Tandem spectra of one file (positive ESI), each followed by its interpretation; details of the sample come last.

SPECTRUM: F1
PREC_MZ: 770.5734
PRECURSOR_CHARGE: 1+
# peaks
    [184.039, 100] <C4H11NO5P+>
    [487.372, 1]
    [508.412, 1]
    [520.488, 1]
    [563.633, 2]
    [645.589, 12]
    [646.573, 12]
    [710.597, 1]
    [711.545, 4]
    [726.496, 1]
Result: Ion formula probably C43H81NO8P+. Observed at 18.3 min.

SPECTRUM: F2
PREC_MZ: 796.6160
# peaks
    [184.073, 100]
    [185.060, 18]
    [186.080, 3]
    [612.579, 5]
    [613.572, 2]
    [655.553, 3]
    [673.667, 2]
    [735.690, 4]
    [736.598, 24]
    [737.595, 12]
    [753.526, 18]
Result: Ion formula probably C46H85NO7P+. What was isolated is the M+2 isotope of that ion. Observed at 20.3 min.

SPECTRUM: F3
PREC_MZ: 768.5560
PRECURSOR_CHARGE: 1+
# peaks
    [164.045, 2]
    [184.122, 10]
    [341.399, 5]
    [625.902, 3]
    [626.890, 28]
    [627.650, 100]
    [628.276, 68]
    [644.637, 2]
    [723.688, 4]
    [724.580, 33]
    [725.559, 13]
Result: Ion formula probably C43H79NO8P+. This scan alone may not settle the call. Some main peaks are unassigned, so the spectrum may be mixed. Observed at 21.2 min.

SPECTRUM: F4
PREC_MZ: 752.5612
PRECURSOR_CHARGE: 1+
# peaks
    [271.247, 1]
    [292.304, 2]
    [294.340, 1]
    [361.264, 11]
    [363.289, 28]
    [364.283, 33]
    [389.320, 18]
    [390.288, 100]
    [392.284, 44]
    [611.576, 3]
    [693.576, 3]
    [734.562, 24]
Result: Ion formula probably C43H79NO7P+. Observed at 21.8 min.

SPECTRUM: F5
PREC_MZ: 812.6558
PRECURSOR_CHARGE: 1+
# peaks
    [294.346, 2]
    [339.283, 17]
    [390.279, 18] <C20H41NO4P+>
    [392.296, 31]
    [395.418, 2]
    [418.290, 5]
    [421.385, 14] <C31H49+>
    [423.388, 7]
    [446.339, 3]
    [474.387, 100]
    [502.349, 2]
    [671.684, 2]
    [752.563, 4]
    [753.612, 3]
    [767.596, 2]
    [768.643, 12]
    [769.663, 4]
    [794.667, 19]
Result: Tentatively the lipid PE 42:1 (C47H92NO8P, [M+H-H2O]+). Confidence 0.57. Observed at 25.0 min.

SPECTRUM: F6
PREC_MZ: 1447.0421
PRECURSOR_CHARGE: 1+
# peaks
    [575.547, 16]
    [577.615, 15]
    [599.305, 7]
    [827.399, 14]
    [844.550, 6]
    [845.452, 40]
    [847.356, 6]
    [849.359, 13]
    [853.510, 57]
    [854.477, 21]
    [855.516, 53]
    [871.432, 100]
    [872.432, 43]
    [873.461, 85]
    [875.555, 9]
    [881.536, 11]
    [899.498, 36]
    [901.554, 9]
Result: Ion formula probably C79H150NO17P2+. This scan alone may not settle the call. Some main peaks are unassigned, so the spectrum may be mixed. Observed at 25.8 min.

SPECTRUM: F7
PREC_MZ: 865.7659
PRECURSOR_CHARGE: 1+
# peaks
    [279.258, 7]
    [305.251, 4]
    [341.352, 4]
    [559.523, 4]
    [561.543, 21]
    [579.656, 5]
    [583.532, 100] <C36H71O5+>
    [587.579, 3]
    [609.557, 19]
    [611.661, 5]
Result: Ion formula probably C55H102NaO5+. Another ion of the same compound would help confirm this. Confidence 0.77. Observed at 28.9 min.

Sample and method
Organism: Homo sapiens
Instrument: LTQ Orbitrap Velos
Treatment: viral protein NSP6 plasmid
Strain: HEK293T
Time: 48 h
Material: cells
Title: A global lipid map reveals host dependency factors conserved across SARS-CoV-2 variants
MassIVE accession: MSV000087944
